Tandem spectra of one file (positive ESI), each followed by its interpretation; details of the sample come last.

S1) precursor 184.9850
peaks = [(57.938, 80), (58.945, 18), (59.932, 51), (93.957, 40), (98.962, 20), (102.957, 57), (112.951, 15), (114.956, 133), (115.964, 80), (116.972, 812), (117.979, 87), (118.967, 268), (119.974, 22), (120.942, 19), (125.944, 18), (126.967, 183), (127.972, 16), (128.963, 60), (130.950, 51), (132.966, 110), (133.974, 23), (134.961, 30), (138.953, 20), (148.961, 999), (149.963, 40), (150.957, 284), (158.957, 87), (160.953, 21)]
Reads as inorganic or metal-containing ion. Elutes at 12.2 min.

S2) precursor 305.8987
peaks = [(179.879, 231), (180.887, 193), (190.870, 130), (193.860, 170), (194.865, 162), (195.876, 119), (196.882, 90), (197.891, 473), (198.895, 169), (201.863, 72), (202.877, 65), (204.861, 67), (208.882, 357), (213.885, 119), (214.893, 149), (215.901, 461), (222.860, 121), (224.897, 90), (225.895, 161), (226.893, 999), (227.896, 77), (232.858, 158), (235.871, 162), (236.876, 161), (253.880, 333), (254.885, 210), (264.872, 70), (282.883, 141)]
Reads as inorganic or metal-containing ion. Elutes at 12.4 min.

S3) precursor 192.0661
peaks = [(107.048, 65, "C7H7O+ (C3H3NO2 lost)"), (128.050, 540, "C9H6N+ (CH2O2 + H2O lost)"), (129.053, 86), (132.044, 220, "C8H6NO+ (*C1C(O)=Nc2ccccc21)"), (133.047, 48), (146.060, 999, "C9H8NO+ (CH2O2 lost)"), (147.066, 57)]
[M+H]+ of C10H9NO3, probably (2-oxo-2,3-dihydro-1H-indol-3-yl)acetic acid, O=C(O)CC1C(O)=Nc2ccccc21. Likely class: Indoles and derivatives. This scan alone may not settle the call. Elutes at 2.6 min.
Chance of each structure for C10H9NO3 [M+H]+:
- 75% (2-oxo-2,3-dihydro-1H-indol-3-yl)acetic acid, O=C(O)CC1C(O)=Nc2ccccc21
- 25% something else

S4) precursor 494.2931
peaks = [(396.327, 574, "C27H42NO+ (H2O4S lost)"), (397.331, 165), (398.335, 25), (414.273, 24), (414.338, 999, "C27H44NO2+ (SO3 lost)"), (415.342, 360), (416.343, 44), (474.358, 68), (494.297, 177, "C27H44NO5S+ precursor")]
C27H44NO5S+; most likely C27H43NO5S as [M+H]+. No structure assigned. Elutes at 4.2 min.

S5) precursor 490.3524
peaks = [(128.073, 84), (180.097, 62), (472.344, 999, "C29H46NO4+ (H2O lost)"), (473.345, 364), (474.344, 59), (487.328, 113), (488.337, 47)]
Best ion formula, uncertain: C29H48NO5+. This scan alone may not settle the call. Elutes at 4.3 min.

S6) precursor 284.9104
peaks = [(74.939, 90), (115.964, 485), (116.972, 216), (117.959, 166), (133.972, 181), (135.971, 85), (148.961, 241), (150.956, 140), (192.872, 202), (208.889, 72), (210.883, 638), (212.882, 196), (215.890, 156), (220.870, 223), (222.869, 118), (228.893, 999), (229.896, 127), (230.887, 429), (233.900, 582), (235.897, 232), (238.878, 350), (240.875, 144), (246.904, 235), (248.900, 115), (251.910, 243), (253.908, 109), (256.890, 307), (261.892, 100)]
Reads as inorganic or metal-containing ion. Elutes at 10.9 min.

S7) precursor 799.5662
peaks = [(355.264, 999, "C24H35O2+"), (356.266, 302), (357.272, 87), (373.274, 107, "C24H37O3+"), (727.537, 54)]
Best ion formula, uncertain: C48H79O9+. This scan alone may not settle the call. Elutes at 7.4 min.
Chance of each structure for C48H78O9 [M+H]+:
- 24% CC(CCC(=O)OC1CCC2(C)C(C1)CC(O)C1C2CC(O)C2(C)C(C(C)CCC(=O)O)CCC12)C1CCC2C3C(O)CC4CC(O)CCC4(C)C3CC(O)C12C
- 20% CC(CCC(=O)OC(=O)CCC(C)C1CCC2C3C(O)CC4CC(O)CCC4(C)C3CC(O)C12C)C1CCC2C3C(O)CC4CC(O)CCC4(C)C3CC(O)C12C
- 56% something else

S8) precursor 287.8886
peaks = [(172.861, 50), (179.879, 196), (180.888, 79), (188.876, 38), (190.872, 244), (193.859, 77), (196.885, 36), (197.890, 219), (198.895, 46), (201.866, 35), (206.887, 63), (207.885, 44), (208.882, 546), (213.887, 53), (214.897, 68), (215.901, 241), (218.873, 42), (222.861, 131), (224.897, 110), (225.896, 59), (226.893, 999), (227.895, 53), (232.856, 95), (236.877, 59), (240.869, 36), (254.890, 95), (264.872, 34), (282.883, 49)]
Reads as inorganic or metal-containing ion. Elutes at 12.4 min.

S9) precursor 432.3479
peaks = [(84.081, 25), (112.075, 128, "C6H10NO+"), (124.112, 37), (161.132, 49, "C12H17+"), (181.102, 24), (255.209, 42, "C19H27+"), (273.218, 26), (414.337, 999, "C27H44NO2+ (H2O lost)"), (415.339, 347), (416.339, 68)]
Tentatively CC1CNC2C(C)C3C(CC4C5CCC6CC(O)CCC6(C)C5CCC43C)OC2(O)C1 or a related isomer (C27H45NO3, [M+H]+). Likely class: Steroids and steroid derivatives. Elutes at 4.5 min.
Chance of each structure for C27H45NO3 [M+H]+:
- 35% CC1CNC2C(C)C3C(CC4C5CCC6CC(O)CCC6(C)C5CCC43C)OC2(O)C1
- 6% CC1CNC2(CC1O)OC1CC3C4CCC5CC(O)CCC5(C)C4CCC3(C)C1C2C
- 3% Peimine, CC1CCC2N(C1)CC1C3CC4C(CC(O)C5CC(O)CCC54C)C3CCC1C2(C)O
- 56% something else

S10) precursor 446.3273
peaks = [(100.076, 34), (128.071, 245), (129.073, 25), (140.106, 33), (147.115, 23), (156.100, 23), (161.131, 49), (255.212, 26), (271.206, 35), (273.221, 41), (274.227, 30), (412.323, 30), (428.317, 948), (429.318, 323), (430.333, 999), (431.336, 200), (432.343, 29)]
Composition C27H44NO4+; not identified further. Elutes at 4.4 min.

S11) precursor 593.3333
peaks = [(271.143, 13), (285.159, 15), (325.157, 11), (343.166, 599), (344.172, 999), (345.177, 212), (346.179, 32), (466.236, 11), (467.239, 13), (468.249, 164), (469.255, 177, "C28H37O6+"), (470.263, 148, "C26H36N3O5+"), (471.266, 32), (591.320, 28), (593.333, 320, "C33H45N4O6+ precursor")]
C33H45N4O6+; most likely C33H44N4O6 as [M+H]+. No structure assigned. Likely class: Tetrapyrroles and derivatives. Elutes at 4.1 min.
Chance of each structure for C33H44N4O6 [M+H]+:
- 12% CCC1=C(C)C(=O)NC1CC1=NC(=Cc2[nH]c(CC3NC(=O)C(CC)C3C)c(C)c2CCC(=O)O)C(CCC(=O)O)=C1C (in silico)
- 4% CCC=C(C)C(Cc1[nH]c(C=C2N=C(CC3NC(=O)C(C)=C3CC)C(C)=C2CCC(=O)O)c(CCC(=O)O)c1C)NC=O
- 84% something else

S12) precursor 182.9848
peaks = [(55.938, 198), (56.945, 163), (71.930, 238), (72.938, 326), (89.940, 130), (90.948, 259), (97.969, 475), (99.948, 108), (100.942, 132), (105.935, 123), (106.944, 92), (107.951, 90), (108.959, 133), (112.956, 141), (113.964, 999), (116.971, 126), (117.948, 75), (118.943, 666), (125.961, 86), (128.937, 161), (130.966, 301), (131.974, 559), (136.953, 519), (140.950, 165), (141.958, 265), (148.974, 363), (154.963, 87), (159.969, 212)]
Reads as inorganic or metal-containing ion. Elutes at 12.4 min.

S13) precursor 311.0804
peaks = [(92.050, 102, "C6H6N+ (*c1ccc(N)cc1)"), (93.056, 10), (108.045, 411, "C6H6NO+"), (109.048, 15), (110.060, 28), (126.064, 15), (127.049, 34), (141.053, 64), (154.061, 113, "C6H8N3O2+ (*Nc1cc(OC)nc(OC)n1)"), (155.068, 85), (156.011, 346, "C6H6NO2S+ (*S(=O)(=O)c1ccc(N)cc1)"), (156.076, 999, "C6H10N3O2+ (*Nc1cc(OC)nc(OC)n1)"), (157.013, 22), (157.049, 24), (157.079, 48), (173.057, 87), (218.022, 72, "C6H8N3O4S+ (*S(=O)(=O)Nc1cc(OC)nc(OC)n1)"), (230.079, 51), (236.035, 12), (245.103, 90, "C12H13N4O2+ (H2O2S lost)"), (246.105, 11), (311.081, 160, "C12H15N4O4S+ precursor")]
[M+H]+ of C12H14N4O4S, probably Sulfadimethoxine, COc1cc(NS(=O)(=O)c2ccc(N)cc2)nc(OC)n1. Likely class: Benzene and substituted derivatives. Elutes at 3.9 min.
Chance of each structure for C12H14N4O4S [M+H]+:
- 79% Sulfadimethoxine, COc1cc(NS(=O)(=O)c2ccc(N)cc2)nc(OC)n1
- 9% sulphamoprine, COc1cc(OC)nc(NS(=O)(=O)c2ccc(N)cc2)n1
- 5% Sulfadoxine, COc1ncnc(NS(=O)(=O)c2ccc(N)cc2)c1OC
- 7% something else

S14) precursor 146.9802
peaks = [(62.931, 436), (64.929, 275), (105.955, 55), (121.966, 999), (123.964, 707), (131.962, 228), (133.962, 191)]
Reads as inorganic or metal-containing ion. Elutes at 12.2 min.

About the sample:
Organism: Homo sapiens
MS platform: impact
Sample metadata: material: feces; treatment: surgery (ileocolonic resection or colectomy); clinical group: ulcerative colitis
Project: SEED Grants - IBD Fecal
